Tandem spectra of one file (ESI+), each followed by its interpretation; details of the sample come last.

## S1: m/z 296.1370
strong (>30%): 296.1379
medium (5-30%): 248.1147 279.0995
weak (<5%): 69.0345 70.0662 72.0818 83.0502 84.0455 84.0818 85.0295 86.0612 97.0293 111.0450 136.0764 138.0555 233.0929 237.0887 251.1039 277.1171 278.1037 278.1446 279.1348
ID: Low-mass fragments fit 111.0450 C6H7O2+, 97.0293 C5H5O2+, 86.0612 C4H8NO+, 85.0295 C4H5O2+, 84.0818 C5H10N+, 84.0455 C4H6NO+, 83.0502 C5H7O+, 72.0818 C4H10N+, 70.0662 C4H8N+, 69.0345 C4H5O+. Often a marker: 84.0818 (lysine or pipecolate immonium), 84.0455 (glutamate or glutamine fragment), 70.0662 (proline immonium); isomers are possible. RT = 1.8 min

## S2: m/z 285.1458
strong (>30%): 285.1455 [C13H21N2O5+ precursor]
medium (5-30%): 70.0662 [C4H8N+] 197.0930 [C9H13N2O3+] 225.1244 [C11H17N2O3+] 226.1468 239.1033 [C11H15N2O4+] 239.1400 [C12H19N2O3+] 252.1118 [C12H16N2O4+•] 270.1221 [C12H18N2O5+•]
weak (<5%): 72.0817 [C4H10N+] 85.0291 [C4H5O2+] 86.0972 [C5H12N+] 110.0607 [C6H8NO+] 111.0444 [C6H7O2+] 116.0710 [C5H10NO2+] 128.0711 [C6H10NO2+] 138.0550 [C7H8NO2+] 195.1131 [C10H15N2O2+] 224.1149 267.0984 267.1352 [C13H19N2O4+] 268.1178
ID: Ion formula probably C13H21N2O5+. A better scan would help confirm this. (p = 0.71). RT = 1.8 min

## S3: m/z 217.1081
strong (>30%): 111.0449 [C6H7O2+] 129.0553 [C6H9O3+] 155.0709 [C8H11O3+] 173.0816 [C8H13O4+] 217.1079 [C10H17O5+ precursor]
medium (5-30%): 55.0553 [C4H7+] 72.0819 83.0502 [C5H7O+] 84.0454 84.0818 85.0295 [C4H5O2+] 87.0452 [C4H7O2+] 89.0607 [C4H9O2+] 98.0609 99.0450 [C5H7O2+] 101.0606 [C5H9O2+] 126.0557 138.0555 140.0712 158.0817 182.0817 199.0973 [C10H15O4+]
ID: [M+H]+ of C10H16O5; a weak lead is Lactone G (AA-DEG), O=C1CCCCC(=O)OCCOCCO1 or something close to it. (p = 0.59). RT = 1.9 min.
Possible structures for C10H16O5 [M+H]+ (probability): Lactone G (AA-DEG), O=C1CCCCC(=O)OCCOCCO1: 35%; something else: 65%

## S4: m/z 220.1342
strong (>30%): 220.1337 [C13H18NO2+ precursor]
medium (5-30%): 60.0456 [C2H6NO+] 83.0502 [C5H7O+] 84.0455 [C4H6NO+] 86.0975 [C5H12N+] 88.0767 [C4H10NO+] 99.0448 [C5H7O2+] 110.0609 [C6H8NO+] 111.0448 [C6H7O2+] 119.0347 126.0556 [C6H8NO2+] 128.0713 [C6H10NO2+] 132.1026 [C6H14NO2+] 146.0817 156.1026 [C8H14NO2+] 159.0660 170.0819 175.0878 188.0929 188.1285
weak (<5%): 85.0296 [C4H5O2+] 101.0606 [C5H9O2+]
ID: Ion formula probably C13H18NO2+. (p = 0.90). RT = 1.9 min

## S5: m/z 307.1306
strong (>30%): 307.1316 [C15H19N2O5+ precursor]
medium (5-30%): 130.0868 [C6H12NO2+] 289.1211 [C15H17N2O4+]
weak (<5%): 58.0664 [C3H8N+] 70.0664 [C4H8N+] 72.0821 [C4H10N+] 74.0614 [C3H8NO+] 83.0505 [C5H7O+] 84.0456 [C4H6NO+] 85.0297 [C4H5O2+] 87.0452 [C4H7O2+] 97.0297 [C5H5O2+] 99.0453 [C5H7O2+] 102.0560 [C4H8NO2+] 110.0612 [C6H8NO+] 111.0452 [C6H7O2+] 126.0562 [C6H8NO2+] 172.0619 [C7H10NO4+] 261.1261 [C14H17N2O3+] 263.1425 263.1777 276.1466
ID: Ion formula probably C15H19N2O5+. (p = 0.69). RT = 2.0 min

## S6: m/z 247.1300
strong (>30%): 72.0819 [C4H10N+ valine immonium] 84.0455 [C4H6NO+] 118.0871 [C5H12NO2+ (*NC(C(=O)O)C(C)C)]
medium (5-30%): 130.0506 [C5H8NO3+ (*C(=O)CCC(N)C(=O)O)] 156.1027 [C8H14NO2+] 184.0977 [C9H14NO3+] 230.1031 [C10H16NO5+] 247.1288 [C10H19N2O5+ precursor]
weak (<5%): 55.0554
ID: Likely gamma-glutamylvaline, CC(C)C(NC(=O)CCC(N)C(=O)O)C(=O)O (C10H18N2O5, [M+H]+). Class: Carboxylic acids and derivatives. (p = 0.71). RT = 2.0 min.
Possible structures for C10H18N2O5 [M+H]+ (probability): gamma-glutamylvaline, CC(C)C(NC(=O)CCC(N)C(=O)O)C(=O)O: 71%; 2-amino-5-[[(1S)-1-carboxybutyl]amino]-5-oxopentanoic acid, CCCC(NC(=O)CCC(N)C(=O)O)C(=O)O: 4%; something else: 25%

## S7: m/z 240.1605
strong (>30%): 240.1606 [C13H22NO3+ precursor]
weak (<5%): 70.0662 [C4H8N+] 81.0709 [C6H9+] 82.0662 [C5H8N+] 83.0502 [C5H7O+] 84.0818 [C5H10N+] 98.0607 [C5H8NO+] 110.0609 [C6H8NO+] 123.0812 150.0925 [C9H12NO+] 152.0711 [C8H10NO2+] 180.0665 180.1388 [C11H18NO+] 182.0820 [C9H12NO3+] 182.1183 [C10H16NO2+] 194.1188 [C11H16NO2+] 195.1143 221.0938 222.0768 222.1131 222.1480 223.1085
ID: Ion C13H22NO3+, likely [M+H]+ of C13H21NO3; structure open. (p = 0.73). RT = 2.0 min

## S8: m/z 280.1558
strong (>30%): 280.1569 [C15H22NO4+ precursor]
medium (5-30%): 120.0816 [C8H10N+] 149.0242 [C8H5O3+] 263.1039
weak (<5%): 57.0709 [C4H9+] 70.0663 [C4H8N+] 72.0818 [C4H10N+] 84.0819 [C5H10N+] 86.0975 [C5H12N+] 88.0403 [C3H6NO2+] 97.0292 [C5H5O2+] 123.0809 134.0971 [C9H12N+] 136.0762 [C8H10NO+] 144.0658 [C6H10NO3+] 190.0874 [C11H12NO2+] 219.1139 235.1093 245.0933 261.1243 262.1091 263.1396
ID: Ion formula probably C15H22NO4+. (p = 0.90). RT = 2.0 min

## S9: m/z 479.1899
strong (>30%): 126.0557 [C6H8NO2+] 138.0556 [C7H8NO2+] 168.0664 [C8H10NO3+] 204.0874 [C8H14NO5+]
medium (5-30%): 84.0454 [C4H6NO+] 88.0767 [C4H10NO+] 96.0454 [C5H6NO+] 98.0609 [C5H8NO+] 144.0660 [C6H10NO3+] 186.0770 [C8H12NO4+]
weak (<5%): 109.0293 110.0605 [C6H8NO+] 111.0446 139.0590
ID: Likely (NAG)(NAM)-None, CC(=O)NC1C(OC2C(CO)OC(O)C(NC(C)=O)C2OC(C)C(=O)O)OC(CO)C(O)C1O or a close isomer (C19H32N2O13, [M+H-H2O]+). Class: Organooxygen compounds. (p = 0.80). RT = 2.0 min.
Possible structures (probability): (NAG)(NAM)-None, CC(=O)NC1C(OC2C(CO)OC(O)C(NC(C)=O)C2OC(C)C(=O)O)OC(CO)C(O)C1O as [M+H-H2O]+: 47%; (NAG)(anNAM)-None, CC(=O)NC1C(OC2C3COC(O3)C(NC(C)=O)C2OC(C)C(=O)O)OC(CO)C(O)C1O as [M+H]+: 7%; beta-MurNAc-(1->4)-GlcpNAc, CC(=O)NC1C(O)OC(CO)C(OC2OC(CO)C(O)C(OC(C)C(=O)O)C2NC(C)=O)C1O as [M+H-H2O]+: 7%; CC(=O)NC1C(OC(=O)C(C)OC2C(O)C(CO)OC(O)C2NC(C)=O)OC(CO)C(O)C1O as [M+H-H2O]+: 3%; something else: 36%

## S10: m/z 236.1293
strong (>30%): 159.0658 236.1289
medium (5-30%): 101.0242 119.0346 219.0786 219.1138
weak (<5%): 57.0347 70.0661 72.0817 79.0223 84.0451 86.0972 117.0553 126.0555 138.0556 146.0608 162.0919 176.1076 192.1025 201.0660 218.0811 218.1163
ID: Ion formula probably C13H18NO3+. RT = 2.0 min

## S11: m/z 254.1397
strong (>30%): 254.1406 [C13H20NO4+ precursor]
medium (5-30%): 70.0664 [C4H8N+] 152.0713 [C8H10NO2+] 159.0662 [C7H11O4+] 195.1133 208.0967 236.0924 236.1300 [C13H18NO3+]
weak (<5%): 81.0710 [C6H9+] 83.0502 [C5H7O+] 84.0819 [C5H10N+] 110.0609 [C6H8NO+] 119.0346 [C4H7O4+] 124.0765 [C7H10NO+] 135.0445 [C8H7O2+] 166.0871 [C9H12NO2+] 194.0825 [C10H12NO3+] 194.1187 [C11H16NO2+] 208.1341 [C12H18NO2+] 209.1300 235.1100 237.1263
ID: Ion formula probably C13H20NO4+. (p = 0.82). RT = 2.0 min

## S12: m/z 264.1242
strong (>30%): 264.1248 [C14H18NO4+ precursor]
medium (5-30%): 247.1085
weak (<5%): 70.0662 [C4H8N+] 83.0503 [C5H7O+] 84.0453 [C4H6NO+] 84.0819 [C5H10N+] 85.0294 [C4H5O2+] 87.0451 [C4H7O2+] 110.0609 [C6H8NO+] 111.0448 [C6H7O2+] 126.0557 [C6H8NO2+] 128.0710 [C6H10NO2+] 144.0662 [C6H10NO3+] 202.1231 [C13H16NO+] 204.1027 [C12H14NO2+] 214.1094 [C10H16NO4+] 218.1183 [C13H16NO2+] 219.1141 229.0986 232.1188 246.1129 [C14H16NO3+] 246.1509
ID: The ion is C14H18NO4+. (p = 0.99). RT = 2.2 min

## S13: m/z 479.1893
strong (>30%): 138.0556 [C7H8NO2+] 168.0662 [C8H10NO3+] 186.0769 [C8H12NO4+] 204.0876 [C8H14NO5+]
medium (5-30%): 84.0455 [C4H6NO+] 96.0455 [C5H6NO+] 98.0611 [C5H8NO+] 126.0556 [C6H8NO2+] 144.0660 [C6H10NO3+]
weak (<5%): 97.0294 111.0452 120.0816 127.0398 166.0870 169.0689 276.1089
ID: Likely (NAG)(NAM)-None, CC(=O)NC1C(OC2C(CO)OC(O)C(NC(C)=O)C2OC(C)C(=O)O)OC(CO)C(O)C1O or a close isomer (C19H32N2O13, [M+H-H2O]+). Class: Organooxygen compounds. (p = 0.81). RT = 2.2 min.
Possible structures (probability): (NAG)(NAM)-None, CC(=O)NC1C(OC2C(CO)OC(O)C(NC(C)=O)C2OC(C)C(=O)O)OC(CO)C(O)C1O as [M+H-H2O]+: 48%; (NAG)(anNAM)-None, CC(=O)NC1C(OC2C3COC(O3)C(NC(C)=O)C2OC(C)C(=O)O)OC(CO)C(O)C1O as [M+H]+: 7%; beta-MurNAc-(1->4)-GlcpNAc, CC(=O)NC1C(O)OC(CO)C(OC2OC(CO)C(O)C(OC(C)C(=O)O)C2NC(C)=O)C1O as [M+H-H2O]+: 7%; CC(=O)NC1C(OC(=O)C(C)OC2C(O)C(CO)OC(O)C2NC(C)=O)OC(CO)C(O)C1O as [M+H-H2O]+: 3%; something else: 35%

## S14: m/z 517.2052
strong (>30%): 517.2065 [C22H33N2O12+ precursor]
medium (5-30%): 120.0818 [C8H10N+] 153.0550 [C8H9O3+] 166.0877 [C9H12NO2+] 347.1461 [C14H23N2O8+]
weak (<5%): 70.0664 [C4H8N+] 72.0820 [C4H10N+] 83.0500 [C5H7O+] 84.0456 [C4H6NO+] 85.0296 [C4H5O2+] 97.0293 [C5H5O2+] 110.0611 [C6H8NO+] 111.0450 [C6H7O2+] 128.0711 [C6H10NO2+] 138.0562 [C7H8NO2+] 152.0711 [C8H10NO2+] 167.0703 [C9H11O3+] 255.0995 [C11H15N2O5+] 389.1385 [C19H21N2O7+] 471.1618 [C20H27N2O11+] 487.1595 [C20H27N2O12+] 499.1998
ID: Ion C22H33N2O12+, likely [M+H]+ of C22H32N2O12; structure open. A better scan would help confirm this. (p = 0.71). RT = 2.2 min

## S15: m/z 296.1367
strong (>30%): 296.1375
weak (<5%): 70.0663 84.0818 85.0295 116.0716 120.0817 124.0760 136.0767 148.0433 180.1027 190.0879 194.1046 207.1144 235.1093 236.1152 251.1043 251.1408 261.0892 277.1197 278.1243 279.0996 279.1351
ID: Neutral losses: C2H4O2 to 236.1152, C6H12O6 to 116.0716. Low-mass fragments fit 136.0767 C8H10NO+, 120.0817 C8H10N+, 116.0716 C5H10NO2+, 85.0295 C4H5O2+, 84.0818 C5H10N+, 70.0663 C4H8N+. Often a marker: 136.0767 (tyrosine immonium), 120.0817 (phenylalanine immonium), 84.0818 (lysine or pipecolate immonium); isomers are possible. RT = 2.2 min

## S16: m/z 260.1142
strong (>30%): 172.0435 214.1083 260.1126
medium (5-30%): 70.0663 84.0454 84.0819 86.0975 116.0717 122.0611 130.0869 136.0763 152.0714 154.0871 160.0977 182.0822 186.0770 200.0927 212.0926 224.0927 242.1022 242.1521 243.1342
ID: Neutral losses: 2 H2O to 224.0927, CH2O2 to 214.1083, C2H4O2 to 200.0927, C6H8O6 to 84.0819. Low-mass fragments fit 122.0611 C7H8NO+, 116.0717 C5H10NO2+, 86.0975 C5H12N+, 84.0819 C5H10N+, 84.0454 C4H6NO+, 70.0663 C4H8N+. Often a marker: 86.0975 (leucine or isoleucine immonium), 84.0819 (lysine or pipecolate immonium), 84.0454 (glutamate or glutamine fragment); isomers are possible. RT = 2.2 min

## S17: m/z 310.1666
strong (>30%): 310.1669 [C16H24NO5+ precursor]
medium (5-30%): 86.0976 [C5H12N+] 120.0816 [C8H10N+] 136.0763 [C8H10NO+] 265.1201 293.1148
weak (<5%): 70.0663 [C4H8N+] 84.0456 [C4H6NO+] 84.0819 [C5H10N+] 111.0450 [C6H7O2+] 140.0715 [C7H10NO2+] 165.0556 [C9H9O3+] 180.1031 [C10H14NO2+] 182.0824 [C9H12NO3+] 247.1098 248.0930 [C13H14NO4+] 249.1250 251.1029 275.1035 291.0989 291.1358 293.1513
ID: Ion formula probably C16H24NO5+. (p = 0.88). RT = 2.2 min

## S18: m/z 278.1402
strong (>30%): 278.1409 [C15H20NO4+ precursor]
medium (5-30%): 84.0456 [C4H6NO+] 104.0538 133.0324 149.0240 [C8H5O3+] 150.0590 260.1292 [C15H18NO3+] 261.1252
weak (<5%): 56.0506 [C3H6N+] 57.0710 [C4H9+] 70.0665 [C4H8N+] 83.0502 [C5H7O+] 85.0294 [C4H5O2+] 110.0609 [C6H8NO+] 111.0447 [C6H7O2+] 130.0504 [C5H8NO3+] 136.0765 [C8H10NO+] 206.1186 [C12H16NO2+] 215.1408 232.1343 [C14H18NO2+] 233.0954 233.1308
ID: Ion formula probably C15H20NO4+. (p = 0.88). RT = 2.2 min

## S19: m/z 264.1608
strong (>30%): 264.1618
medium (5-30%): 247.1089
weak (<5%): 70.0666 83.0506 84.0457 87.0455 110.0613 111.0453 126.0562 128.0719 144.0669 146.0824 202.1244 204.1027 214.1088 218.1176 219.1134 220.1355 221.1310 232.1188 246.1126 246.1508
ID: The ion is C15H22NO3+. A better scan would help confirm this. RT = 2.2 min

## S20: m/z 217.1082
strong (>30%): 111.0450 [C6H7O2+] 129.0554 [C6H9O3+] 155.0710 [C8H11O3+] 173.0818 [C8H13O4+] 217.1085 [C10H17O5+ precursor]
medium (5-30%): 55.0554 [C4H7+] 83.0503 [C5H7O+] 84.0456 84.0820 89.0608 [C4H9O2+] 98.0610 101.0607 [C5H9O2+] 126.0558 126.0921 127.0762 [C7H11O2+] 138.0557 156.0752 199.0973 [C10H15O4+]
weak (<5%): 85.0660 [C5H9O+] 87.0452 [C4H7O2+] 99.0452 [C5H7O2+] 140.0713
ID: [M+H]+ of C10H16O5; a weak lead is Lactone G (AA-DEG), O=C1CCCCC(=O)OCCOCCO1 or something close to it. (p = 0.60). RT = 2.3 min.
Possible structures for C10H16O5 [M+H]+ (probability): Lactone G (AA-DEG), O=C1CCCCC(=O)OCCOCCO1: 35%; something else: 65%

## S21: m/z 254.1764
strong (>30%): 254.1775 [C14H24NO3+ precursor]
medium (5-30%): 159.0660 236.0915
weak (<5%): 70.0662 [C4H8N+] 81.0712 [C6H9+] 83.0505 [C5H7O+] 86.0615 [C4H8NO+] 95.0505 [C6H7O+] 109.0661 [C7H9O+] 110.0614 [C6H8NO+] 119.0349 124.0765 [C7H10NO+] 136.0768 [C8H10NO+] 138.0921 [C8H12NO+] 190.1240 [C12H16NO+] 194.1193 [C11H16NO2+] 195.1151 198.0827 208.1354 [C12H18NO2+] 209.0946 236.1286 237.1253
ID: Ion formula probably C14H24NO3+. (p = 0.66). RT = 2.3 min

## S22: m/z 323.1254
strong (>30%): 323.1272 [C15H19N2O6+ precursor]
medium (5-30%): 70.0664 [C4H8N+] 84.0458 [C4H6NO+] 85.0299 [C4H5O2+] 261.1254 [C14H17N2O3+] 277.1213 [C14H17N2O4+] 278.1060 305.1155 [C15H17N2O5+] 305.1516
weak (<5%): 72.0822 [C4H10N+] 83.0504 [C5H7O+] 84.0822 [C5H10N+] 86.0975 [C5H12N+] 99.0455 [C5H7O2+] 111.0453 [C6H7O2+] 120.0822 [C8H10N+] 130.0875 [C6H12NO2+] 164.1075 [C10H14NO+] 206.1191 [C12H16NO2+] 259.1102 [C14H15N2O3+] 279.1366 [C14H19N2O4+] 287.1054 [C15H15N2O4+]
ID: Ion formula probably C15H19N2O6+. (p = 0.79). RT = 2.3 min

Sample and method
Listed for the study as a whole: Synechococcus, environmental samples
Acquired on: Q Exactive
Method: Pos mode, MS2
Project: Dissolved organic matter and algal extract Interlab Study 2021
Keywords: Marine water, Phytoplankton
